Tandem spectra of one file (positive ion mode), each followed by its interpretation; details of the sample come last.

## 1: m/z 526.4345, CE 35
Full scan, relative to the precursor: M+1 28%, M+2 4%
{[510.4099,24] | [457.7815,2] | [328.2055,28] | [327.2021,28] = C14H31O8+ | [283.1755,5] = C12H27O7+ | [239.1485,3] | [228.2039,4] | [221.1386,9] | [199.1252,3] | [192.0374,2] | [178.1154,3] | [177.1124,23] | [134.0894,11] | [133.0861,62] | [117.0913,4] | [111.1169,3] | [103.0393,3] | [102.0676,3] | [97.1012,3] | [90.0631,9] | [89.0597,100] | [87.0441,11] = C4H7O2+ | [85.1012,11] = C6H13+ | [83.0856,3] | [80.0544,3] | [73.0284,8] = C3H5O2+ | [72.0891,3] | [71.0855,14] = C5H11+}
Annotation: Likely formula C27H56O8 ([M+NH4]+, ion C27H60NO8+). Likely class: Organooxygen compounds. Elutes at 13.9 min.
Ranked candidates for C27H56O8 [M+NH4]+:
CCCCCCCCCCCCCOCCOCCOCCOCCOCCOCCOCCO, p=12%
CCCCCCCCCCCC(C)OCCOCCOCCOCCOCCOCCOCCO (in silico), p=6%
not listed, p=82%

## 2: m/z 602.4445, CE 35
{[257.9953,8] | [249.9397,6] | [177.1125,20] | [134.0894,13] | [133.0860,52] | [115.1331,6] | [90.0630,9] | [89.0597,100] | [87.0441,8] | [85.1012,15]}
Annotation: By mass alone: 89.0597 C4H9O2+, 87.0441 C4H7O2+, 85.1012 C6H13+. The spectrum may be mixed. Elutes at 13.9 min.

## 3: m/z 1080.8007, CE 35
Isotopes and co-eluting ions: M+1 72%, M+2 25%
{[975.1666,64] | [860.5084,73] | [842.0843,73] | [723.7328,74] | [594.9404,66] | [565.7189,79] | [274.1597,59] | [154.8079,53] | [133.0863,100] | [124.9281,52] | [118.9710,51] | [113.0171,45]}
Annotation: Ion formula probably C54H114NO19+. This scan alone may not settle the call. Some main peaks are unassigned, so the spectrum may be mixed. Elutes at 14.0 min.

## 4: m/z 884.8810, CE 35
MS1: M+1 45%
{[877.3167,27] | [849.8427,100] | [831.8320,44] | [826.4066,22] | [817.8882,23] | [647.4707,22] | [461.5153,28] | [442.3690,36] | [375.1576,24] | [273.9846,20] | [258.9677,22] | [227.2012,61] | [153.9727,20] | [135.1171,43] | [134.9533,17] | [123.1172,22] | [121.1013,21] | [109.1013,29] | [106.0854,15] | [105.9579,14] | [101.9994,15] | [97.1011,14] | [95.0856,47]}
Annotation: Neutral losses: H2O + NH3 to 849.8427. By mass alone: 135.1171 C10H15+, 123.1172 C9H15+, 121.1013 C9H13+, 109.1013 C8H13+, 97.1011 C7H13+, 95.0856 C7H11+. Elutes at 14.0 min.

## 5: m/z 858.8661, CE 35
{[823.8292,58] = C57H107O2+ loss of H2O + NH3 | [805.8243,26] | [569.8442,17] | [543.2479,13] | [477.0311,16] | [430.3774,81] | [429.3747,100] = C29H49O2+ | [410.7466,14] | [177.1125,23] | [177.0917,16] = C11H13O2+ | [171.9396,11] | [165.0914,37] = C10H13O2+ | [163.0846,12] | [137.1329,12] = C10H17+ | [133.0862,33] | [126.9314,12] | [125.1327,14] = C9H17+ | [123.1172,19] = C9H15+ | [121.1015,10] = C9H13+ | [117.0908,10] = C6H13O2+ | [111.1170,9] = C8H15+ | [109.1013,29] = C8H13+ | [97.1014,18] = C7H13+ | [95.0855,37] = C7H11+ | [90.0635,8]}
Annotation: Ion formula probably C57H112NO3+. The spectrum may be mixed. Elutes at 14.0 min.

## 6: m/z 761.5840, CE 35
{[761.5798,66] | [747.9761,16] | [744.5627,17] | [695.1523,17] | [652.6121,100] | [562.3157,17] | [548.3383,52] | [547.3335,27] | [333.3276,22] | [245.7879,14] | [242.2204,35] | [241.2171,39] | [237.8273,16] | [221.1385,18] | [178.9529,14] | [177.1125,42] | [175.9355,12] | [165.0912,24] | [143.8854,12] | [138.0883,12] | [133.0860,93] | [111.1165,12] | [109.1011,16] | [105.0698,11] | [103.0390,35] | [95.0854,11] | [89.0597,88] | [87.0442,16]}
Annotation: By mass alone: 111.1165 C8H15+, 109.1011 C8H13+, 105.0698 C8H9+, 103.0390 C4H7O3+, 95.0854 C7H11+, 89.0597 C4H9O2+, 87.0442 C4H7O2+. The spectrum may be mixed. Elutes at 14.0 min.

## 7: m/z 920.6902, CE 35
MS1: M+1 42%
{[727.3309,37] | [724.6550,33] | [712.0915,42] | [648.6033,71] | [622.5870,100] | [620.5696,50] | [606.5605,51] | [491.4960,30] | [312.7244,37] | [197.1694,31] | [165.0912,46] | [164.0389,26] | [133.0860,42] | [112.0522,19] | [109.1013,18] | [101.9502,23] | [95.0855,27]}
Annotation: By mass alone: 109.1013 C8H13+, 95.0855 C7H11+. Elutes at 14.0 min.

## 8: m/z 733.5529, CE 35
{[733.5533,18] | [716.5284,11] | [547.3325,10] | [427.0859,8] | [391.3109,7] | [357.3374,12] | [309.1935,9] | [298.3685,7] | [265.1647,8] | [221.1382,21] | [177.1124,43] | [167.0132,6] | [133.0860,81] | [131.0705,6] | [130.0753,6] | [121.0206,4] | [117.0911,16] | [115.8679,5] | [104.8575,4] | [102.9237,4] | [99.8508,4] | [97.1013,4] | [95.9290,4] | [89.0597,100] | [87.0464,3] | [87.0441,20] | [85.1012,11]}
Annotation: By mass alone: 131.0705 C6H11O3+, 117.0911 C6H13O2+, 89.0597 C4H9O2+, 87.0441 C4H7O2+, 85.1012 C6H13+. The spectrum may be mixed. Elutes at 14.0 min.

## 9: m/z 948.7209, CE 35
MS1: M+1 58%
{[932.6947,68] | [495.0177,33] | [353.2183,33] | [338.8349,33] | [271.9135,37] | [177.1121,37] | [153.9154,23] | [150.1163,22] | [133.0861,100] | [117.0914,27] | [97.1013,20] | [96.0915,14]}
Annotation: Ion formula probably C48H102NO16+. This scan alone may not settle the call. Elutes at 14.0 min.

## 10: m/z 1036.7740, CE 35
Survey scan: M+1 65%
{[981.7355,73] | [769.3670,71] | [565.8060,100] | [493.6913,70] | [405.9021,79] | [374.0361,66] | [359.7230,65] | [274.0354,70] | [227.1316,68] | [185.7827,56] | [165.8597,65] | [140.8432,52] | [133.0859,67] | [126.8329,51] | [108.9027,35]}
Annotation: Ion formula probably C52H110NO18+. This scan alone may not settle the call. Some main peaks are unassigned, so the spectrum may be mixed. Elutes at 14.1 min.

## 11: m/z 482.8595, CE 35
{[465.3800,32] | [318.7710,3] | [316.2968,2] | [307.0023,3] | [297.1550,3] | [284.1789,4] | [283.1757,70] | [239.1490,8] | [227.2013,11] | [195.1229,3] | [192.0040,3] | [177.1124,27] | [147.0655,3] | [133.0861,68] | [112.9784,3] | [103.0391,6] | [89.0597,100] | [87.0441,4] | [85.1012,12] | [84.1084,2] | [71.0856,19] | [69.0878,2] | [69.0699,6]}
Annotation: By mass alone: 103.0391 C4H7O3+, 89.0597 C4H9O2+, 85.1012 C6H13+, 71.0856 C5H11+, 69.0699 C5H9+. Elutes at 14.1 min.

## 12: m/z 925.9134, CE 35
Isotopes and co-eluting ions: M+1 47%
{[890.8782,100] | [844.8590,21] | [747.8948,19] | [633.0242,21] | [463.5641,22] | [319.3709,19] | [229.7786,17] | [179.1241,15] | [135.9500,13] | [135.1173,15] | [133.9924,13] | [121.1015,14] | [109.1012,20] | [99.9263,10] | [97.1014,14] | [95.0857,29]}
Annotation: By mass alone: 135.1173 C10H15+, 121.1015 C9H13+, 109.1012 C8H13+, 97.1014 C7H13+, 95.0857 C7H11+. Elutes at 14.1 min.

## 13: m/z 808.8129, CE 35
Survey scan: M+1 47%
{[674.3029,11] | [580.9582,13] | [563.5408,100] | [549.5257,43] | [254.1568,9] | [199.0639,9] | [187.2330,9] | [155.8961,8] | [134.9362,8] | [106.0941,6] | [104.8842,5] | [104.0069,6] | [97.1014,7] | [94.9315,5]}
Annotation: Ion formula probably C52H106NO4+. This scan alone may not settle the call. Some main peaks are unassigned, so the spectrum may be mixed. Elutes at 14.1 min.

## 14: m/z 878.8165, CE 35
{[878.8243,7] = C55H108NO6+ precursor | [861.6154,14] | [679.4122,7] | [607.5643,5] | [605.5492,89] = C39H73O4+ | [604.5394,27] | [603.5358,5] | [579.5322,100] | [578.5234,42] | [577.5200,85] = C37H69O4+ | [563.5023,5] = C36H67O4+ | [431.3818,4] | [430.3775,5] | [315.2905,4] | [309.1913,4] | [265.2534,4] | [227.2011,5] = C14H27O2+ | [221.1393,5] | [177.1124,18] | [166.0946,7] | [165.0911,12] = C10H13O2+ | [133.0860,33] | [123.1169,5] = C9H15+ | [121.1014,4] | [117.0911,4] = C6H13O2+ | [109.1011,10] = C8H13+ | [97.1013,5] = C7H13+ | [95.0855,11] = C7H11+}
Annotation: Ion formula probably C55H108NO6+. Likely class: Glycerolipids. The spectrum may be mixed. Elutes at 14.1 min.

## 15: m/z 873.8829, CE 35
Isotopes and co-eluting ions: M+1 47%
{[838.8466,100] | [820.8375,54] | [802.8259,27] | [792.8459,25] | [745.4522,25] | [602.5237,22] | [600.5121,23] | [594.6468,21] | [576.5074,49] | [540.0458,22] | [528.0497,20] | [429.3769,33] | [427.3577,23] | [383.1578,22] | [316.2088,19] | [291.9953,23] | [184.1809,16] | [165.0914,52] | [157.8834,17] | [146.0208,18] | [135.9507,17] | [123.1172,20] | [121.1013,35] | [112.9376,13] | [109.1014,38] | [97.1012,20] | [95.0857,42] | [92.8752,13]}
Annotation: Neutral losses: H2O + NH3 to 838.8466. By mass alone: 165.0914 C10H13O2+, 123.1172 C9H15+, 121.1013 C9H13+, 109.1014 C8H13+, 97.1012 C7H13+, 95.0857 C7H11+. Elutes at 14.2 min.

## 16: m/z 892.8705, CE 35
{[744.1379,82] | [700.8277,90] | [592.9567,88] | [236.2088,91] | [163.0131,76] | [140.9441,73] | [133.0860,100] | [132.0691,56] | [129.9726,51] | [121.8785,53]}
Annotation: Ion formula probably C57H114NO5+. This scan alone may not settle the call. Some main peaks are unassigned, so the spectrum may be mixed. Elutes at 14.2 min.

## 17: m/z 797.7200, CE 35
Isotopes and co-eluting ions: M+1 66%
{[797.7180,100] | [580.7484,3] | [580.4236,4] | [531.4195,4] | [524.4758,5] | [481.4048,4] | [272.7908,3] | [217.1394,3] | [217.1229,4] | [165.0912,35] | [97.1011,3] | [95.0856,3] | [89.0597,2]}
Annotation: By mass alone: 97.1011 C7H13+, 95.0856 C7H11+, 89.0597 C4H9O2+. Elutes at 14.2 min.

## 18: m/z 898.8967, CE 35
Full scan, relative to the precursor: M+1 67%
{[881.8694,3] | [863.8589,100] = C60H111O2+ loss of H2O + NH3 | [845.8478,32] = C60H109O+ loss of 2 H2O + NH3 | [827.8380,12] = C60H107+ loss of H9NO3 | [819.8695,3] | [817.8535,22] = C59H109+ loss of CH7NO3 | [781.7834,3] | [627.6066,3] | [607.6190,5] | [373.3845,3] | [193.1956,3] | [165.1640,4] = C12H21+ | [151.1481,7] = C11H19+ | [149.1326,7] = C11H17+ | [145.1013,4] | [137.1325,11] = C10H17+ | [135.1168,17] = C10H15+ | [125.1325,4] | [123.1168,13] = C9H15+ | [121.1012,17] = C9H13+ | [119.0857,4] | [111.1168,8] = C8H15+ | [109.1011,25] = C8H13+ | [107.0855,7] = C8H11+ | [105.0699,3] | [97.1011,18] = C7H13+ | [95.0855,33] = C7H11+ | [93.0699,8] = C7H9+}
Annotation: Likely formula C60H112O3 ([M+NH4]+, ion C60H116NO3+). Elutes at 14.2 min.

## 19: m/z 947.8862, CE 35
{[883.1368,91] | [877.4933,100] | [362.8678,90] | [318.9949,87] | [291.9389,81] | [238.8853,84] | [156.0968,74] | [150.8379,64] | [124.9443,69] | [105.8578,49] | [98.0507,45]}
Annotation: Ion formula probably C60H116NO6+. The selected precursor is its M+1 isotope peak. Elutes at 14.2 min.

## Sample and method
Organism: Homo sapiens
Acquired on: Obitrap ID-X Tribrid
Study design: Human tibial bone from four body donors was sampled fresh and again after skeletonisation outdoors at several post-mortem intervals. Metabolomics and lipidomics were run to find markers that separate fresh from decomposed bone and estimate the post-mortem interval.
Sample: method: reversed-phase C18, positive ESI, lipidomics; material: tibial bone; clinical group: deceased body donor; time: 219 days post-mortem; decomposition stage: Skeletonised
Project: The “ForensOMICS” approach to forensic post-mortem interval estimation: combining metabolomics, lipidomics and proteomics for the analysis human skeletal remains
